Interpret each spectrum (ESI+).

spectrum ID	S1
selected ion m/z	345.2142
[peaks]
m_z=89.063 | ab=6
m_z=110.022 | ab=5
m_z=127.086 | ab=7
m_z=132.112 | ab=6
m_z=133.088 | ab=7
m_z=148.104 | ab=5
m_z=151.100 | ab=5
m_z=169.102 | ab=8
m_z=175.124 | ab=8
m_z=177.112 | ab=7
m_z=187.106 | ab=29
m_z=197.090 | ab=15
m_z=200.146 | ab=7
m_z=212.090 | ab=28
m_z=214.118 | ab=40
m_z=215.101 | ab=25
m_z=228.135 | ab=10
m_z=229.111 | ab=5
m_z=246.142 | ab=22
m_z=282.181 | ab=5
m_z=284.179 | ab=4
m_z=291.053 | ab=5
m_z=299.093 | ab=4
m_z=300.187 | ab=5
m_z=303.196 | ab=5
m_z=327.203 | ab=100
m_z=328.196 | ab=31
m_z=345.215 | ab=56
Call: Neutral losses: H2O to 327.203. By mass alone: 132.112 C5H14N3O+. Retention time: 2.3 min.

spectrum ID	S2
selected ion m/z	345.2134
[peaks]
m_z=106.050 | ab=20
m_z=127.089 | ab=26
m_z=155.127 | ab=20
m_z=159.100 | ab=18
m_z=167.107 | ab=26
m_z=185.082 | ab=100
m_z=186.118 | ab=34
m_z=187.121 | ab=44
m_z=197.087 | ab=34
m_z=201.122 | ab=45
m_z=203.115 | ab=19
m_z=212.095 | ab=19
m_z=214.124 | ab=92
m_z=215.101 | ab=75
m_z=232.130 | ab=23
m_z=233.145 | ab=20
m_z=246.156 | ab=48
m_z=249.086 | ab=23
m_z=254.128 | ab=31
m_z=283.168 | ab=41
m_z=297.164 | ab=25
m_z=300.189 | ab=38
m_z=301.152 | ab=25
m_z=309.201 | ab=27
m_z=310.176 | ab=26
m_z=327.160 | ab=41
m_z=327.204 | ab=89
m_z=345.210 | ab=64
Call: Tentative composition C15H29N4O5+. A better scan would help confirm this. Retention time: 2.2 min.
Peak assignments: m/z 345.210 C15H29N4O5+ (precursor); m/z 327.204 C15H27N4O4+ (H2O lost); m/z 310.176 C15H24N3O4+ (H2O + NH3 lost); m/z 301.152 C12H21N4O5+ (C3H8 lost); m/z 232.130 C9H18N3O4+ (C6H11NO lost); m/z 215.101 C9H15N2O4+ (C6H14N2O lost); m/z 201.122 C9H17N2O3+ (C6H12N2O2 lost); m/z 197.087 C4H13N4O5+ (C11H16 lost); m/z 185.082 C10H9N4+ (C5H20O5 lost); m/z 167.107 C10H15O2+ (C5H14N4O3 lost); m/z 106.050 C3H8NO3+

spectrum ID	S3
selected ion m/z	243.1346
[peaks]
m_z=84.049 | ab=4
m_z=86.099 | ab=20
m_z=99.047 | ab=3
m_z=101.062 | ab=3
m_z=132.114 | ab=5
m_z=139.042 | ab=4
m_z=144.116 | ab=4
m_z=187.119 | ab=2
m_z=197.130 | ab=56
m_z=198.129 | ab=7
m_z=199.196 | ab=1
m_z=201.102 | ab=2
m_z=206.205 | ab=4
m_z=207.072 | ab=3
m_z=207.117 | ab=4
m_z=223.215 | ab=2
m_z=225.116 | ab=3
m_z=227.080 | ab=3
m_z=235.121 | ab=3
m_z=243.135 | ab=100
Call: C11H19N2O4+; most likely C11H18N2O4 as [M+H]+. No structure assigned. Likely class: Carboxylic acids and derivatives. A better scan would help confirm this. Retention time: 2.4 min.
Possible structures for C11H18N2O4 [M+H]+ (probability): Pyroglutamylleucine, CC(C)CC(NC(=O)C1CCC(=O)N1)C(=O)O: 0.32; 2-[(5-oxopyrrolidine-2-carbonyl)amino]hexanoic acid, CCCCC(NC(=O)C1CCC(=O)N1)C(=O)O: 0.07; PyroglutamylIsoleucine, CCC(C)C(NC(=O)C1CCC(=O)N1)C(=O)O: 0.05; not listed: 0.56
Peak assignments: m/z 243.135 C11H19N2O4+ (precursor); m/z 197.130 C10H17N2O2+ (CH2O2 lost)

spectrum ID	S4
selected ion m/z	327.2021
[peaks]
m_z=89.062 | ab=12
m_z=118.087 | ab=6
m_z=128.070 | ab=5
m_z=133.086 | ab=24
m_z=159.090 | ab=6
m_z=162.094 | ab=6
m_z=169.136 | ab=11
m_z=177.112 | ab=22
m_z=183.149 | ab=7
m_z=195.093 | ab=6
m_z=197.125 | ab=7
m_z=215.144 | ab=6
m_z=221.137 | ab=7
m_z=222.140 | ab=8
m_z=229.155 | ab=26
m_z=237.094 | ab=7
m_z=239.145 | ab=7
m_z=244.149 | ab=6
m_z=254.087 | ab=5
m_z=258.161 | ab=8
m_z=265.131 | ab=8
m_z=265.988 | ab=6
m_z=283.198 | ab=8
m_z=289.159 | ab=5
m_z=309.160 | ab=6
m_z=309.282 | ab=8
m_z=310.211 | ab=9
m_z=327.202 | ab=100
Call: The ion is C14H31O8+. A better scan would help confirm this. Retention time: 2.3 min.

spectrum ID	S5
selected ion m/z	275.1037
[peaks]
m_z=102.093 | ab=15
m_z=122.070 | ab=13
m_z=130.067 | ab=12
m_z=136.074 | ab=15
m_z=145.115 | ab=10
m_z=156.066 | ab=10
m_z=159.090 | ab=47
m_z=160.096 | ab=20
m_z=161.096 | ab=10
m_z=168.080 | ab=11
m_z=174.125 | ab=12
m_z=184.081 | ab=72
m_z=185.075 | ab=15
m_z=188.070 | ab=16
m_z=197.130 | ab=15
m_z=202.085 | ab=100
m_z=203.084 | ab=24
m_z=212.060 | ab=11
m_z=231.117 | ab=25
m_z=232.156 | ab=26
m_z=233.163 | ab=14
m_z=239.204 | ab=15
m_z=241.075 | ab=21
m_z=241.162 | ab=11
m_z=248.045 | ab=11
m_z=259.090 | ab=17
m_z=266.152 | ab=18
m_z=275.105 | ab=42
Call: Tentative composition C14H15N2O4+. A better scan would help confirm this. Much of the strong signal is not assigned to this ion. Retention time: 2.2 min.

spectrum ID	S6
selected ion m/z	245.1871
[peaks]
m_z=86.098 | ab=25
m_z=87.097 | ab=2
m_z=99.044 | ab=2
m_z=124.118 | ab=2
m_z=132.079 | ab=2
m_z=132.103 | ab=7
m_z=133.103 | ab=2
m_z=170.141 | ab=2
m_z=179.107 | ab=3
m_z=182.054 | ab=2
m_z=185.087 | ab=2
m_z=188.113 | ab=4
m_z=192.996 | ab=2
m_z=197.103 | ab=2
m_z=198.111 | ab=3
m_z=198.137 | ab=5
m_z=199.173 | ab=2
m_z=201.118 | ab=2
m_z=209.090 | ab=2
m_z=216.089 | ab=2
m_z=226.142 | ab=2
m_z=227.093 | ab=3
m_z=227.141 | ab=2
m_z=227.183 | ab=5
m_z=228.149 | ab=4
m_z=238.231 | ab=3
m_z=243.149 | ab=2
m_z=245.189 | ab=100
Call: By mass alone: 86.098 C5H12N+. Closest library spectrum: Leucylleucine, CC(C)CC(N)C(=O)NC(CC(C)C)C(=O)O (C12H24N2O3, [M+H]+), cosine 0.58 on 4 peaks; too weak to name it. Retention time: 2.2 min.

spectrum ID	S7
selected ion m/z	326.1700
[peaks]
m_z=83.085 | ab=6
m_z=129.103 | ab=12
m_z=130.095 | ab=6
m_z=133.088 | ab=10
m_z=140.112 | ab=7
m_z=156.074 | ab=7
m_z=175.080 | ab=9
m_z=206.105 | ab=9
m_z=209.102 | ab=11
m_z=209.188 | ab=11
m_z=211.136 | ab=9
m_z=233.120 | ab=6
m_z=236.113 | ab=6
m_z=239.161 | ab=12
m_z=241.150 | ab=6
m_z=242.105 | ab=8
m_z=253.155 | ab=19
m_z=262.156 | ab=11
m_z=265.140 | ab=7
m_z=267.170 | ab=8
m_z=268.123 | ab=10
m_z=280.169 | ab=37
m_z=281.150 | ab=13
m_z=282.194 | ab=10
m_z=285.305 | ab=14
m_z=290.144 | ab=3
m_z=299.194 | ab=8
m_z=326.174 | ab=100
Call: Neutral losses: CH3NO to 281.150, CH2O2 + H2O to 262.156. By mass alone: 83.085 C6H11+. Retention time: 2.1 min.

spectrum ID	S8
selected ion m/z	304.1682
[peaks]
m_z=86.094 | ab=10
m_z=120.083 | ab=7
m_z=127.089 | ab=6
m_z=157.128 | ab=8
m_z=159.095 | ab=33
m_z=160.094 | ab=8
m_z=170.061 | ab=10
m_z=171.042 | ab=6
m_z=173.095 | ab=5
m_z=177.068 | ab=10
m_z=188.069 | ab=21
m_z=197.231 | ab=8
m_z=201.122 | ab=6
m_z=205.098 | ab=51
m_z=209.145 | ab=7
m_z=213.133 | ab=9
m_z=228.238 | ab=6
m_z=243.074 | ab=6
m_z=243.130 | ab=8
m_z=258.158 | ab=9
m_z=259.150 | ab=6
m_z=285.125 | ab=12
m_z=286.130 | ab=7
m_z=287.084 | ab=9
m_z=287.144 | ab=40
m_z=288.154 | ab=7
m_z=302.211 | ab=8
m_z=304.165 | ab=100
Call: Tentative formulas, best first: C13H26N3O3S+ 0.26. Retention time: 2.4 min.

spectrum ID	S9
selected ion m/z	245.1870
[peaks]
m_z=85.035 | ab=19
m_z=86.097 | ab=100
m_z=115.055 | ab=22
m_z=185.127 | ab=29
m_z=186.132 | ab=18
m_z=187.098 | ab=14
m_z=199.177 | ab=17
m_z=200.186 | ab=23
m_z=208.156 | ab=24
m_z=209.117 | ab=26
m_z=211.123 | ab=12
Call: By mass alone: 86.097 C5H12N+. Tentative formulas, best first: C12H25N2O3+ 0.12. Retention time: 2.2 min.

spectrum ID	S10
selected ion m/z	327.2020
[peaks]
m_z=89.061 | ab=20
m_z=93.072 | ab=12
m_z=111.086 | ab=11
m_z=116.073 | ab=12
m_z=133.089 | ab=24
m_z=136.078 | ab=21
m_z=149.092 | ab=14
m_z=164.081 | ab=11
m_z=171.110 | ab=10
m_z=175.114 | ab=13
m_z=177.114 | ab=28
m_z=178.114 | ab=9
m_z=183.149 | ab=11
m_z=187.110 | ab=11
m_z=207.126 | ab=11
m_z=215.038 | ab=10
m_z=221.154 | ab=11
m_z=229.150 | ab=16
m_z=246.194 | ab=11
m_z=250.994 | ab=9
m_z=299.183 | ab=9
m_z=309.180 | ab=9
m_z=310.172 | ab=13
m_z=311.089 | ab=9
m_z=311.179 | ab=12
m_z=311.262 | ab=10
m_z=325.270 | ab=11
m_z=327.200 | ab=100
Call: The ion is C14H31O8+. A better scan would help confirm this. Much of the strong signal is not assigned to this ion. Retention time: 2.3 min.

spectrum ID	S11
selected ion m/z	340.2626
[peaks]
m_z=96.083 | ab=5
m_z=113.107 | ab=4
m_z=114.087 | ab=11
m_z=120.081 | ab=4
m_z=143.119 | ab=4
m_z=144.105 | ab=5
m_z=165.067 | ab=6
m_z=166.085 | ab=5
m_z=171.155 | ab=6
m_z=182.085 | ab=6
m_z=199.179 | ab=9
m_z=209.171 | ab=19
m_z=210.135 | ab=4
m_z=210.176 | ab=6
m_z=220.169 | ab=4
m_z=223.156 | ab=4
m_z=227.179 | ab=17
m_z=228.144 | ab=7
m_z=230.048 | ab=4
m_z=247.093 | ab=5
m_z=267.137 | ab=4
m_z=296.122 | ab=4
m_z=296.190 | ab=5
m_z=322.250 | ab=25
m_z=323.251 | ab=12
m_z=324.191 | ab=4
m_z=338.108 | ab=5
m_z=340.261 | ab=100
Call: Neutral losses: H2O to 322.250. By mass alone: 143.119 C7H15N2O+, 120.081 C8H10N+, 113.107 C6H13N2+. Retention time: 2.4 min.

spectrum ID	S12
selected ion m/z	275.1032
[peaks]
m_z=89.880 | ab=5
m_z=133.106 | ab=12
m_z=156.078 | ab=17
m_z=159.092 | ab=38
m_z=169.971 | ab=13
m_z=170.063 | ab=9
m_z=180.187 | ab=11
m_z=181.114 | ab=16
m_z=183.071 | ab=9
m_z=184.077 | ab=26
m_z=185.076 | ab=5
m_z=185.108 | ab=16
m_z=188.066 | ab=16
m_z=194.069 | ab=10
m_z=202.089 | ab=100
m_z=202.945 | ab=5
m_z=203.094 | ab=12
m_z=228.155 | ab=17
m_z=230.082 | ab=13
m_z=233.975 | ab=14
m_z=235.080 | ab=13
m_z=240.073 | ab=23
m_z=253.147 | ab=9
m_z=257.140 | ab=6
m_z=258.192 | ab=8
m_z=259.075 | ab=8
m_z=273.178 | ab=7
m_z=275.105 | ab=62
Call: The ion is C14H15N2O4+. A better scan would help confirm this. Much of the strong signal is not assigned to this ion. Retention time: 2.2 min.

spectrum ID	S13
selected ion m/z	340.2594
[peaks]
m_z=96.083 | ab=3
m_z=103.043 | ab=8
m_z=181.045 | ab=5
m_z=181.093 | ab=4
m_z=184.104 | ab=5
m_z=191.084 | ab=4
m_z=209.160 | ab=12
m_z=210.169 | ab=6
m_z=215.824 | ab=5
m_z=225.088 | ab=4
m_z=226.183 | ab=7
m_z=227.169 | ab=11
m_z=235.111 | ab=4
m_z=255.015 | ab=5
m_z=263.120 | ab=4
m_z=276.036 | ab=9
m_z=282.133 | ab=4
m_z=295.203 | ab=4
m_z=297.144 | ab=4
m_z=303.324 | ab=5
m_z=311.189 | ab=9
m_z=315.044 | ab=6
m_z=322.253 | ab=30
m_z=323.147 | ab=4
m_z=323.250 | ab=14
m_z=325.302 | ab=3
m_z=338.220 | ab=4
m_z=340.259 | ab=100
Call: Tentative composition C18H34N3O3+. A better scan would help confirm this. Retention time: 2.3 min.

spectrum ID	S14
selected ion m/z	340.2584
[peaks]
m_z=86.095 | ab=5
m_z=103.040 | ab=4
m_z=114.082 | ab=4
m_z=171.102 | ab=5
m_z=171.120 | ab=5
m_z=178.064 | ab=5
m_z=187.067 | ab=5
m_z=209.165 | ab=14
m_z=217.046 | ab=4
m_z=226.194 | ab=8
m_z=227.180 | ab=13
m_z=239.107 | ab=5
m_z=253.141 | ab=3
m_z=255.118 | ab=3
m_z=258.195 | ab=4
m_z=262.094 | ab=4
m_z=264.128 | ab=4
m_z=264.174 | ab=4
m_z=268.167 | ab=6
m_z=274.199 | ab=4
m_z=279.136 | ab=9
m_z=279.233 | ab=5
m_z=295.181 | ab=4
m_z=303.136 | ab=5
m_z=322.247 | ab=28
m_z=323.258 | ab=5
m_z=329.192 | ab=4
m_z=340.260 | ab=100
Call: C18H34N3O3+; most likely C18H33N3O3 as [M+H]+. No structure assigned. A better scan would help confirm this. Retention time: 2.3 min.
Peak assignments: m/z 340.260 C18H34N3O3+ (precursor); m/z 322.247 C18H32N3O2+ (H2O lost); m/z 268.167 C13H22N3O3+ (C5H12 lost); m/z 258.195 C16H24N3+ (C2H10O3 lost); m/z 227.180 C17H23+ (CH11N3O3 lost); m/z 209.165 C12H21N2O+ (C6H13NO2 lost); m/z 171.102 C9H15O3+ (C9H19N3 lost); m/z 103.040 C4H7O3+; m/z 86.095 C5H12N+

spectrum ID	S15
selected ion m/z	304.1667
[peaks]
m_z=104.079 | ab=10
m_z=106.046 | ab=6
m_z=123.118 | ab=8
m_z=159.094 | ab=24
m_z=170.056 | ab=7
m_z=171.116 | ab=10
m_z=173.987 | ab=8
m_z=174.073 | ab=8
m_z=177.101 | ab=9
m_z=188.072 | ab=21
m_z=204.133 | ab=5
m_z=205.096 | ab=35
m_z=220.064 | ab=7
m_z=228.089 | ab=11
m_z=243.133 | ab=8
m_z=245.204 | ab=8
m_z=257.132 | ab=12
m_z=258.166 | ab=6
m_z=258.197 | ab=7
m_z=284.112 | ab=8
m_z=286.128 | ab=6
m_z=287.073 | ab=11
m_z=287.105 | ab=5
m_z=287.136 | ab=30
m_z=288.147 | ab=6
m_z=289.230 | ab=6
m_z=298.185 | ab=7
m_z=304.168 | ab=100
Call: [M+H]+ of C16H21N3O3; a weak lead is Val-trp, CC(C)C(N)C(=O)NC(Cc1c[nH]c2ccccc12)C(=O)O or something close to it. Retention time: 2.3 min.

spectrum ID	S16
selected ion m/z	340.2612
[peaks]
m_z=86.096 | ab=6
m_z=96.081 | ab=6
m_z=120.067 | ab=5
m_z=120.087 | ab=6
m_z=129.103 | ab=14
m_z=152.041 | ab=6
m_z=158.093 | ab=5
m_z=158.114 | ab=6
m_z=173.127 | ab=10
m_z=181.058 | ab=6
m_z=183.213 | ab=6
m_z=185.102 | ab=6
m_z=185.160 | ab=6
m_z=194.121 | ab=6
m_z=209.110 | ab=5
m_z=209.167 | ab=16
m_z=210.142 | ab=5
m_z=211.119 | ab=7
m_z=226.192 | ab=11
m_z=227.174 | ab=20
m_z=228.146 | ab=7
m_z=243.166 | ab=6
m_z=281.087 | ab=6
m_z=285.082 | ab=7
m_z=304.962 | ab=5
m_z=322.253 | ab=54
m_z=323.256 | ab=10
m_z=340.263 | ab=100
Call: By mass alone: 96.081 C6H10N+, 86.096 C5H12N+. Retention time: 2.3 min.

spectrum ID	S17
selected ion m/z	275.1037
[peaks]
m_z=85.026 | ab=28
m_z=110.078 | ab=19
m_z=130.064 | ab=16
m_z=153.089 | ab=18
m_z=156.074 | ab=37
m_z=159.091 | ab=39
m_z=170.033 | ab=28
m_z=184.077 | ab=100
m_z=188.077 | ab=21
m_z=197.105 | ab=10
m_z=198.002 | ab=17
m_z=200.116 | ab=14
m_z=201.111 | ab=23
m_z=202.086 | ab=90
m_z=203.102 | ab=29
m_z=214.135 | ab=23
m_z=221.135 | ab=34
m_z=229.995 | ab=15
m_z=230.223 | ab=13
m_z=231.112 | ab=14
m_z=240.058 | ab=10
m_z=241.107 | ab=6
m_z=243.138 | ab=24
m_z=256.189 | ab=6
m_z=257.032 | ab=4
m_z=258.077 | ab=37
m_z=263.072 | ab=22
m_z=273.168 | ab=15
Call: Neutral losses: NH3 to 258.077, CO2 to 231.112. By mass alone: 159.091 C10H11N2+. Retention time: 2.2 min.

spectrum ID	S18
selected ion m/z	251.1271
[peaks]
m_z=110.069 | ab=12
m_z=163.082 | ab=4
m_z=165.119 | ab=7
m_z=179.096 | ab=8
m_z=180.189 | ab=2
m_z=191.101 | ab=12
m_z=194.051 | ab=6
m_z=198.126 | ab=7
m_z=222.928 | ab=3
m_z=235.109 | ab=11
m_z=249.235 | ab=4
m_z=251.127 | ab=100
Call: Tentative composition C14H19O4+. A better scan would help confirm this. Retention time: 2.2 min.

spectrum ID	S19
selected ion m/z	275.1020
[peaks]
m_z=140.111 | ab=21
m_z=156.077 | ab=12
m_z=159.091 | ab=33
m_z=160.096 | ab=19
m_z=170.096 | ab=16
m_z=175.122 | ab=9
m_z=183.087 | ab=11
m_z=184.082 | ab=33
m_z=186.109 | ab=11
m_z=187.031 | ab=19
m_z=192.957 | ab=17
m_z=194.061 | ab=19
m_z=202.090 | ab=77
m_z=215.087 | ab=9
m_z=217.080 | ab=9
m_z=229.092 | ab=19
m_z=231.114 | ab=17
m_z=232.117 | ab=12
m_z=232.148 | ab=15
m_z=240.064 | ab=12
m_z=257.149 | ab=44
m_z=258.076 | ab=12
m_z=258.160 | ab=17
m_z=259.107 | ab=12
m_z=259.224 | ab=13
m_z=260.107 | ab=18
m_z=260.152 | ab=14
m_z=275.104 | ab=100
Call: The ion is C14H15N2O4+. A better scan would help confirm this. Much of the strong signal is not assigned to this ion. Retention time: 2.2 min.

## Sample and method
Species: Homo sapiens
Acquired on: maXis
Preparation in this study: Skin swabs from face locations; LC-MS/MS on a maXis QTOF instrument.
Material: facial skin swab
Treatment: Colgate facial cleanser
Time: day 14, 0 hours after use
Project: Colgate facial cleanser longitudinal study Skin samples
